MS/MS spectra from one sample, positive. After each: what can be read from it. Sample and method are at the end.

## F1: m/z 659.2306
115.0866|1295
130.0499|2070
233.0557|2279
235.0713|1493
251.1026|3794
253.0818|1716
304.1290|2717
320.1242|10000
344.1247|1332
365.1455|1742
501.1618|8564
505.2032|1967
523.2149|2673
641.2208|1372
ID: Precursor loses H2O to 641.2208. Fragments with one fitting formula: 130.0499 C5H8NO3+, 115.0866 C5H11N2O+. Candidate ion formulas, none certain: C28H39N2O16+, score 0.17. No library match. Elutes at 241 s.

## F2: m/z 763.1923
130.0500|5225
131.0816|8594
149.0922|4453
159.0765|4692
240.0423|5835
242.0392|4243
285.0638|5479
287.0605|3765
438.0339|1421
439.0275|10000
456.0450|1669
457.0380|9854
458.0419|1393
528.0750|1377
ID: Fragments with one fitting formula: 159.0765 C6H11N2O3+, 149.0922 C5H13N2O3+, 131.0816 C5H11N2O2+, 130.0500 C5H8NO3+. No formula scored well. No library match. Elutes at 222 s.

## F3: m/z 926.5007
169.1335|2188 [C9H17N2O+]
197.1286|1754 [C10H17N2O2+]
245.1134|1627
342.1819|2443 [C19H24N3O3+]
355.1614|1567
455.2657|4819
486.2710|1809
526.3381|1653
554.3351|3254
583.3239|9146
654.3979|5132
682.3923|10000
827.4301|4082 [C40H59N8O11+ (loss of C5H9NO)]
828.4345|1533
ID: Tentatively CCC(C)C(NC(=O)C(Cc1ccccc1)NC(=O)C1CCCN1C(=O)C1CCCN1C(=O)C(N)C(C)C)C(=O)NC(CCC(N)=O)C(=O)N1CCCC1C(=O)NC(CCC(=O)O)C(=O)O or a related isomer (C45H67N9O12, [M+H]+). Estimated probability 0.51. Elutes at 205 s.

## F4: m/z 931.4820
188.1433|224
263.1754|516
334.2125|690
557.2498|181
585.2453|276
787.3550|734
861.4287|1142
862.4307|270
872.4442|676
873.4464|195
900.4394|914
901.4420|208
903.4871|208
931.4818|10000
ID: Precursor loses CO to 903.4871, CH5N to 900.4394. No formula scored well. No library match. Elutes at 253 s.

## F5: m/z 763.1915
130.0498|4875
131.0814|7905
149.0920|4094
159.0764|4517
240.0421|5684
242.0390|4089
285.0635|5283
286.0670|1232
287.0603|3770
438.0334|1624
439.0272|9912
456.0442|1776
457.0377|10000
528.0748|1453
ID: Fragments with one fitting formula: 159.0764 C6H11N2O3+, 149.0920 C5H13N2O3+, 131.0814 C5H11N2O2+, 130.0498 C5H8NO3+. No formula scored well. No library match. Elutes at 228 s.

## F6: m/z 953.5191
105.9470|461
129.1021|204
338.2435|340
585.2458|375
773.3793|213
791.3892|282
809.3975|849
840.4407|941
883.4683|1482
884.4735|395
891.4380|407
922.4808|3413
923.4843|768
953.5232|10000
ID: Precursor loses CH5N to 922.4808. No formula scored well. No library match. Elutes at 238 s.

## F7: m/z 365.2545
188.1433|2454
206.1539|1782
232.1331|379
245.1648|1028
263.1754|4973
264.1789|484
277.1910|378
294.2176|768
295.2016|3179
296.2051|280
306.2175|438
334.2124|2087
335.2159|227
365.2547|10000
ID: Precursor loses CH5N to 334.2124. Candidate ion formulas, none certain: C19H33N4O3+, score 0.36. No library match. Elutes at 238 s.

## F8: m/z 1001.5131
183.1491|1721 [C10H19N2O+]
230.1136|5728
244.0929|3066
337.2232|7891
365.2187|8647
373.1353|2930
472.2037|1991
577.2965|2563
594.3248|10000
741.3934|2018
744.4095|3625
772.4014|3862
984.4753|1725
1001.5040|5146 [C50H69N10O12+ (precursor)]
ID: Tentatively CCC(C)C(NC(=O)C1CCCN1C(=O)CNC(=O)C1CCCN1C(=O)C(Cc1ccccc1)NC(=O)C1CCCN1C(=O)C(N)Cc1ccc(O)cc1)C(=O)N1CCCC1C(=O)NC(CC(N)=O)C(=O)O or a related isomer (C50H68N10O12, [M+H]+). Estimated probability 0.50. Elutes at 210 s.
Candidates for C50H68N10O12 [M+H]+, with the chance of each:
CCC(C)C(NC(=O)C1CCCN1C(=O)CNC(=O)C1CCCN1C(=O)C(Cc1ccccc1)NC(=O)C1CCCN1C(=O)C(N)Cc1ccc(O)cc1)C(=O)N1CCCC1C(=O)NC(CC(N)=O)C(=O)O (0.38)
other (0.62)

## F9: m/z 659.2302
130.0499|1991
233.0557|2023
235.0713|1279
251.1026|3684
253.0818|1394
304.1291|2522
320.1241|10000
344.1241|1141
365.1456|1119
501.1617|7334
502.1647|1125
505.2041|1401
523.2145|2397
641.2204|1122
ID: Precursor loses H2O to 641.2204. Fragments with one fitting formula: 130.0499 C5H8NO3+. Candidate ion formulas, none certain: C28H39N2O16+, score 0.23. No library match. Elutes at 236 s.

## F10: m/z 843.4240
120.0806|280 [C8H10N+]
129.1022|311 [C6H13N2O+]
136.0756|272 [C8H10NO+]
183.1489|349 [C10H19N2O+]
211.1440|267 [C11H19N2O2+]
227.1025|334
243.1342|275
358.1980|377
383.1924|600
468.2829|267
496.2767|307
603.3472|1337
744.3534|1120
843.4221|10000 [C38H60N8NaO12+ (precursor)]
ID: Ion C38H60N8NaO12+, likely [M+Na]+ of C38H60N8O12; structure open. Another ion of the same compound would help confirm this. Estimated probability 0.86. Elutes at 210 s.

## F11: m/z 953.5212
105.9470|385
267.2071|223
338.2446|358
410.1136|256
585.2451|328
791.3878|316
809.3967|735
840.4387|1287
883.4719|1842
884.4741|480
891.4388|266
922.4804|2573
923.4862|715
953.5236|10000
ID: Precursor loses CH5N to 922.4804. No formula scored well. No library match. Elutes at 239 s.

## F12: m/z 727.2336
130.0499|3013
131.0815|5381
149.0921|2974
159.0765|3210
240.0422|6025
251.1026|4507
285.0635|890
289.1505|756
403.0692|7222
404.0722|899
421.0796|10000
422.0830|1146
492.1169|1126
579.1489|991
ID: Fragments with one fitting formula: 159.0765 C6H11N2O3+, 149.0921 C5H13N2O3+, 131.0815 C5H11N2O2+, 130.0499 C5H8NO3+. Candidate ion formulas, none certain: C35H39N2O15+, score 0.13. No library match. Elutes at 207 s.

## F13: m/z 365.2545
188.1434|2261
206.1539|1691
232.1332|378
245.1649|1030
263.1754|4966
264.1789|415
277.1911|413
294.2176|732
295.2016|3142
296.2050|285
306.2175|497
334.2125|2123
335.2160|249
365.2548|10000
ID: Precursor loses CH5N to 334.2125. Candidate ion formulas, none certain: C19H33N4O3+, score 0.30. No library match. Elutes at 243 s.

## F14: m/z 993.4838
120.0809|252 [C8H10N+]
129.1023|294 [C6H13N2O+]
136.0757|327 [C8H10NO+]
233.1287|457 [C13H17N2O2+]
261.1238|818
409.2452|582
837.4310|360
845.3842|290
865.4738|449
876.4399|334
893.4664|1711
894.4652|404
975.4688|462 [C54H64N8NaO8+ (loss of H2O)]
993.4824|10000 [C54H66N8NaO9+ (precursor)]
ID: Best ion formula, uncertain: C54H66N8NaO9+. Estimated probability 0.58. Elutes at 222 s.

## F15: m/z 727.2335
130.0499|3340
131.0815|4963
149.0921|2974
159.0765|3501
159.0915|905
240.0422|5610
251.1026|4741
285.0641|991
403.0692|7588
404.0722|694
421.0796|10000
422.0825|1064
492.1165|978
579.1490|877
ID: Fragments with one fitting formula: 159.0915 C10H11N2+, 159.0765 C6H11N2O3+, 149.0921 C5H13N2O3+, 131.0815 C5H11N2O2+, 130.0499 C5H8NO3+. Candidate ion formulas, none certain: C35H39N2O15+, score 0.12. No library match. Elutes at 212 s.

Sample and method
Organism or sample type: Streptomyces sp.
Instrument: Q Exactive
Study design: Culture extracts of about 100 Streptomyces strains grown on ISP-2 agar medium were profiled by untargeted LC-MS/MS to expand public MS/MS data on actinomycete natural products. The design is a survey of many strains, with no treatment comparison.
This injection: time: 14 days; medium: ISP-2 agar; method: C18 reversed phase, positive mode DDA, Q Exactive; extract: methanol; material: culture extract
Dataset: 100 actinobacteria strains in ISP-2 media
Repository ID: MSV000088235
